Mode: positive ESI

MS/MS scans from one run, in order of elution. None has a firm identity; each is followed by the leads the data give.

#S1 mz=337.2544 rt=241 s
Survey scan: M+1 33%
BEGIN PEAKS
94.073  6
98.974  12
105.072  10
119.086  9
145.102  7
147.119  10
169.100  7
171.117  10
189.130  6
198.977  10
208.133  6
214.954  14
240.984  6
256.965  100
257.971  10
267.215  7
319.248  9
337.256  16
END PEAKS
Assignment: Tentative composition C24H33O+. Another ion of the same compound would help confirm this. Much of the strong signal is not assigned to this ion.

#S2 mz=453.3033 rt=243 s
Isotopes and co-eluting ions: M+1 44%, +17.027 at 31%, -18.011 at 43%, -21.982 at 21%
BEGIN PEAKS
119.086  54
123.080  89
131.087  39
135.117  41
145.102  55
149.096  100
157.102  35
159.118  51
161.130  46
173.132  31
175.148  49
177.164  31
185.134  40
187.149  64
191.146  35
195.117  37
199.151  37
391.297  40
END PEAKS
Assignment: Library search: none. No confident formula. Fragments with one fitting formula: 159.118 C12H15+, 157.102 C12H13+, 145.102 C11H13+, 135.117 C10H15+, 131.087 C10H11+, 119.086 C9H11+.

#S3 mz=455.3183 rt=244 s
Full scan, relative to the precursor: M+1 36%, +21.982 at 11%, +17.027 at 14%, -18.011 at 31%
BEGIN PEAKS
95.085  39 C7H11+
105.070  45 C8H9+
119.085  52
121.102  38 C9H13+
123.080  88 C8H11O+
145.100  100
147.117  50 C11H15+
149.098  99
159.116  48
161.132  39 C12H17+
167.070  55 C9H11O3+
171.118  37 C13H15+
173.137  59
175.148  58 C13H19+
201.163  51 C15H21+
215.179  35 C16H23+
217.164  49
391.299  56 C28H39O+ loss of CH2O2 + H2O
END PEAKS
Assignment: Tentative composition C29H43O4+. (p = 0.89)

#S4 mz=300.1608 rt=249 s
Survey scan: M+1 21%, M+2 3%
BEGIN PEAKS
72.044  2
91.056  3
95.049  5 C6H7O+
98.975  3
105.070  4 C8H9+ loss of C10H13NO3
107.050  55 C7H7O+ loss of C11H15NO2
108.052  5
117.072  2
119.087  3
135.081  100 C9H11O+ loss of C9H11NO2
136.085  11
198.975  2
199.146  2
199.981  2
200.969  2
211.092  1
218.977  4
232.177  1
END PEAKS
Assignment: Tentative composition C18H22NO3+. (p = 0.69)

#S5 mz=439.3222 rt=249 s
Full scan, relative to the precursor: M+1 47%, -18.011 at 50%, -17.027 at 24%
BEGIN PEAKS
91.054  53 C7H7+
105.070  50 C8H9+
119.086  73 C9H11+
121.102  54 C9H13+
133.102  79 C10H13+
135.115  48
145.101  49 C11H13+
147.116  60 C11H15+
149.097  81 C10H13O+
149.132  81 C11H17+
159.116  95 C12H15+
175.149  63 C13H19+
189.128  57 C13H17O+
189.165  55 C14H21+
255.212  63 C19H27+ loss of C10H16O3
422.286  56
423.281  55
424.298  100 C28H40O3+•
END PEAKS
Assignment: Tentative composition C29H43O3+. (p = 0.80)

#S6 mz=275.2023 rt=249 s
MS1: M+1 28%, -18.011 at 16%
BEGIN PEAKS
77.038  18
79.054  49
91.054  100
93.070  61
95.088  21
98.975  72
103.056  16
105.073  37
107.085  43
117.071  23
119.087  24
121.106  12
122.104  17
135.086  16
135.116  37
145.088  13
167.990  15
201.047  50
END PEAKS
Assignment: Ion formula C18H27O2+; adduct and structure open.

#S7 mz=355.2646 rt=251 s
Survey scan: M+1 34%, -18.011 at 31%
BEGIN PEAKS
91.054  48 C7H7+
105.069  76 C8H9+
107.085  45 C8H11+
109.102  46 C8H13+
119.086  80 C9H11+
121.102  40 C9H13+
133.101  69 C10H13+
135.117  81 C10H15+
147.118  59 C11H15+
149.133  44 C11H17+
159.117  39 C12H15+ loss of C12H20O2
161.134  90 C12H17+ loss of C12H18O2
175.149  38 C13H19+ loss of C11H16O2
187.149  36 C14H19+ loss of C10H16O2
215.181  52 C16H23+ loss of C8H12O2
247.171  61 C16H23O2+ loss of C8H12
256.966  100
261.187  35 C17H25O2+ loss of C7H10
END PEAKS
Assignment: C24H35O2+; most likely C24H38O4 as [M+H-2H2O]+. No structure assigned. Class: Steroids and steroid derivatives. (p = 0.87).
Candidates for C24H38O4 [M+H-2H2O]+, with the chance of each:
  3alpha,12beta-Dihydroxy-5beta-chol-9(11)-en-24-oic Acid, CC(CCC(=O)O)C1CCC2C3CCC4CC(O)CCC4(C)C3=CC(O)C12C, p=7%
  CC(CCC(=O)O)C1CCC2C3C(O)CC4CCC=CC4(C)C3CC(O)C12C, p=3%
  none of these, p=90%

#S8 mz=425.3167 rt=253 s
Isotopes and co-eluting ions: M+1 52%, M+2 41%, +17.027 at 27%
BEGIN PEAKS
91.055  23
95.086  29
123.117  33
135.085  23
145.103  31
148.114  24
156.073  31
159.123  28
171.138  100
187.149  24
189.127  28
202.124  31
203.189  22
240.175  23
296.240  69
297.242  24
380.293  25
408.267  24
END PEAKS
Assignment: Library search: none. No confident formula. Neutral losses: CH3NO to 380.293. Fragments with one fitting formula: 123.117 C9H15+, 95.086 C7H11+, 91.055 C7H7+. Commonly read as 91.055 (benzyl or tropylium), though other structures fit.

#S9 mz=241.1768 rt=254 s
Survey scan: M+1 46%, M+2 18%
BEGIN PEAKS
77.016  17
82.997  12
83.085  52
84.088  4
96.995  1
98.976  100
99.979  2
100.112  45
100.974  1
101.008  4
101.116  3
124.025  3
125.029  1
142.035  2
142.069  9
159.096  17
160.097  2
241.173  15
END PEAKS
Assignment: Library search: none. No confident formula.

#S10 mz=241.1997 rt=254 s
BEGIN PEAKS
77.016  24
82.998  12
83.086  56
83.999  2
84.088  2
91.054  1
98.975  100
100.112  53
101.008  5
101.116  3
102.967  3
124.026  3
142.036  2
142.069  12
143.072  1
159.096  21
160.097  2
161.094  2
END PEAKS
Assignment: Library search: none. No confident formula. Fragments with one fitting formula: 100.112 C6H14N+, 83.086 C6H11+. The spectrum may be mixed.

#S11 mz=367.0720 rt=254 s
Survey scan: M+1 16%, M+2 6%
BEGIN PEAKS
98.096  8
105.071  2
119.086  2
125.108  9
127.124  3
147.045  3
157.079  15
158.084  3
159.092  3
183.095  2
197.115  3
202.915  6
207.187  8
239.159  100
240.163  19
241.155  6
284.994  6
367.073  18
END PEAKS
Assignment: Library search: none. No confident formula. Fragments with one fitting formula: 125.108 C7H13N2+, 98.096 C6H12N+.

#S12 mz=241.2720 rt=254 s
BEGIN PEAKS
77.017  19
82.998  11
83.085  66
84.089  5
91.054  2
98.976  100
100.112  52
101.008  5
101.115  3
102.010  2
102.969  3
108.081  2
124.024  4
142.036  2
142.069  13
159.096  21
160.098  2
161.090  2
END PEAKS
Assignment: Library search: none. No confident formula. The spectrum may be mixed.

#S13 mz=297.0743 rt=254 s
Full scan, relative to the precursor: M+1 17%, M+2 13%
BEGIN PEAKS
79.054  9 C6H7+
91.054  11 C7H7+
98.976  12
106.028  15
133.104  9
134.006  100 C7H4NS+ loss of C6H13NO2S
135.082  41 C9H11O+ loss of C4H6N2OS2
143.085  9
152.016  12 C7H6NOS+ loss of C6H11NOS
153.977  12
169.973  45 C6H4NOS2+ loss of C7H13NO
197.969  39 C7H4NO2S2+ loss of C6H13N
214.996  66 C7H7N2O2S2+ loss of C6H10
215.977  12
218.979  9
225.100  9
284.034  12
297.077  19
END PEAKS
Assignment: Tentative composition C13H17N2O2S2+. Class: Benzothiazoles. (p = 0.59).
Candidates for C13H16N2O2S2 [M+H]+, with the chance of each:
  N-cyclohexyl-1,3-benzothiazole-2-sulfonamide, O=S(=O)(NC1CCCCC1)c1nc2ccccc2s1, p=38%
  none of these, p=62%

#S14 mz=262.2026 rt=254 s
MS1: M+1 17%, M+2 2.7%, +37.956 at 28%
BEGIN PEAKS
72.044  14 C3H6NO+ loss of C10H22O3
82.998  2
84.995  1
98.974  3
100.076  13 C5H10NO+ loss of C8H18O3
101.017  2
103.001  2
116.072  4 C5H10NO2+ loss of C8H18O2
121.008  2
144.024  1
144.102  100 C7H14NO2+ loss of C6H14O2
145.008  20
145.106  10
146.106  1
163.017  1
203.144  2
219.174  5
END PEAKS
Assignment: C13H28NO4+; most likely C13H27NO4 as [M+H]+. No structure assigned. Class: Carboxylic acids and derivatives. (p = 0.88).
Candidates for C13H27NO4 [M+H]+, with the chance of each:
  CCCCOCCOCCOC(=O)N(CC)CC (in silico), p=16%
  none of these, p=84%

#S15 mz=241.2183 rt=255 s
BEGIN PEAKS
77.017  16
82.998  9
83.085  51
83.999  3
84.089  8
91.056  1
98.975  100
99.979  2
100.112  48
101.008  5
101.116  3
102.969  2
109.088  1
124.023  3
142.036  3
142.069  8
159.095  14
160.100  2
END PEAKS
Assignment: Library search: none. No confident formula. The spectrum may be mixed.

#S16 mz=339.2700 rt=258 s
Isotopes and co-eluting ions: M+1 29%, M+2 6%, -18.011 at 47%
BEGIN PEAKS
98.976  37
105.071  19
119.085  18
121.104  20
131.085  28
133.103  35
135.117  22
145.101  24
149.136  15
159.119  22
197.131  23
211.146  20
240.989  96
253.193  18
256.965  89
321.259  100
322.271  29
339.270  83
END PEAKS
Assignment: Tentative composition C24H35O+.

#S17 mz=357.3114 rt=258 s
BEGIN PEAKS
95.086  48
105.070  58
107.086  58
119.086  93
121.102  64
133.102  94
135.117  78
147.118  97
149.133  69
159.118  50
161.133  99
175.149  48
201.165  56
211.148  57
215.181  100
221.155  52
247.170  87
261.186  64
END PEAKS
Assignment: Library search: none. No confident formula. Fragments with one fitting formula: 149.133 C11H17+, 147.118 C11H15+, 135.117 C10H15+, 133.102 C10H13+, 121.102 C9H13+, 119.086 C9H11+, 107.086 C8H11+, 105.070 C8H9+, 95.086 C7H11+. The spectrum may be mixed.

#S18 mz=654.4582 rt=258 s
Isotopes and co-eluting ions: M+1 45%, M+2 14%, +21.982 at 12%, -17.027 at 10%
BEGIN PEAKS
198.122  3 C7H14N6O+•
199.182  3 C11H23N2O+
216.135  7 C9H18N3O3+
227.179  4 C17H23+
311.211  5
326.246  11 C17H32N3O3+
329.221  6
410.286  3
427.293  4 C21H39N4O5+
439.328  6
522.364  4
523.366  3
540.378  3 C27H50N5O6+ loss of C5H10N2O
541.378  5 C31H49N4O4+ loss of CH11N3O3
636.445  30 C32H58N7O6+ loss of H2O
637.450  17
638.463  3
654.460  100 C32H60N7O7+ (precursor)
END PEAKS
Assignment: Tentative composition C32H60N7O7+. (p = 0.59)

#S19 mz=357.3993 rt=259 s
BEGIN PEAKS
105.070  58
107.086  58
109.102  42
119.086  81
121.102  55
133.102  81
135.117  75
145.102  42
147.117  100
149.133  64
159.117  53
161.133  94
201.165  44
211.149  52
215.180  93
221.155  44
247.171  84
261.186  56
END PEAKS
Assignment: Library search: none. No confident formula. Fragments with one fitting formula: 149.133 C11H17+, 147.117 C11H15+, 145.102 C11H13+, 135.117 C10H15+, 133.102 C10H13+, 121.102 C9H13+, 119.086 C9H11+, 109.102 C8H13+, 107.086 C8H11+, 105.070 C8H9+. The spectrum may be mixed.

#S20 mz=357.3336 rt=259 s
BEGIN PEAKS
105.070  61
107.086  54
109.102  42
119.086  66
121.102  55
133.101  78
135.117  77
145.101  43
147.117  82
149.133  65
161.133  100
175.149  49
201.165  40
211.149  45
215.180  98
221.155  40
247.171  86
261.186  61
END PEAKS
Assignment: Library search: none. No confident formula. Fragments with one fitting formula: 149.133 C11H17+, 147.117 C11H15+, 145.101 C11H13+, 135.117 C10H15+, 133.101 C10H13+, 121.102 C9H13+, 119.086 C9H11+, 109.102 C8H13+, 107.086 C8H11+, 105.070 C8H9+. The spectrum may be mixed.

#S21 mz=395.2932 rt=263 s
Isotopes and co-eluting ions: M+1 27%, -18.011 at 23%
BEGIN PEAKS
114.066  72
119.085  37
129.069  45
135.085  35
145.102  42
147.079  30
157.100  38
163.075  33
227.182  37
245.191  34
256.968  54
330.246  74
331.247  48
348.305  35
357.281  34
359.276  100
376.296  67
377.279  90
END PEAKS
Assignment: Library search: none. No confident formula. Fragments with one fitting formula: 145.102 C11H13+, 114.066 C4H8N3O+.

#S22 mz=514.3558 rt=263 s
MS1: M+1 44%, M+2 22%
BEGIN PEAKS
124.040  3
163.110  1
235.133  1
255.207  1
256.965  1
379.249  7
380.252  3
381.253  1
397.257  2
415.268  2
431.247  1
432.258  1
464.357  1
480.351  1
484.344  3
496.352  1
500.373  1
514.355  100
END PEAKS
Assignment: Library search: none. No confident formula. Neutral losses: CH2O to 484.344.

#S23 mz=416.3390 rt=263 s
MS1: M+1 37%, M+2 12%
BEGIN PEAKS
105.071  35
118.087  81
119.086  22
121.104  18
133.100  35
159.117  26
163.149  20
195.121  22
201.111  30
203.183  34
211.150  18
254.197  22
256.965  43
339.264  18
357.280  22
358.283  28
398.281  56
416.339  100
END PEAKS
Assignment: Tentative composition C23H46NO5+. The call may need more than this one scan.

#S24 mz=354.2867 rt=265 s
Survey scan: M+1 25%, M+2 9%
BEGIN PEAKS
91.055  35 C7H7+
93.070  39 C7H9+
95.087  40 C7H11+
105.070  44 C8H9+
107.086  35 C8H11+
109.102  53 C8H13+
119.086  59 C9H11+
121.102  46 C9H13+
133.101  80 C10H13+
135.117  58 C10H15+
147.116  51 C11H15+
149.133  57 C11H17+
159.118  31 C12H15+ loss of C5H25NO6
161.133  76 C12H17+ loss of C5H23NO6
211.152  39
247.172  50
256.966  100
261.188  35
END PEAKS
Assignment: Tentative composition C17H40NO6+. The call may need more than this one scan. (p = 0.73).
Candidates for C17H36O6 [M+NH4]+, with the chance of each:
  CCOC(C)COC(C)COC(C)COC(C)COC(C)CO, p=13%
  CCOCC(C)OCC(C)OCC(C)OCC(C)OCC(C)O, p=8%
  none of these, p=79%

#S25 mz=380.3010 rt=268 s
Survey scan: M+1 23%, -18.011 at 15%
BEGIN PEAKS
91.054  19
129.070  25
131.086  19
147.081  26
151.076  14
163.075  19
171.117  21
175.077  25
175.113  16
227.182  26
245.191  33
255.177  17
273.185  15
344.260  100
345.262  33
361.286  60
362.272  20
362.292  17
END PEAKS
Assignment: Tentative composition C22H39N2O3+. The selected precursor is its M+1 isotope peak. (p = 0.81)
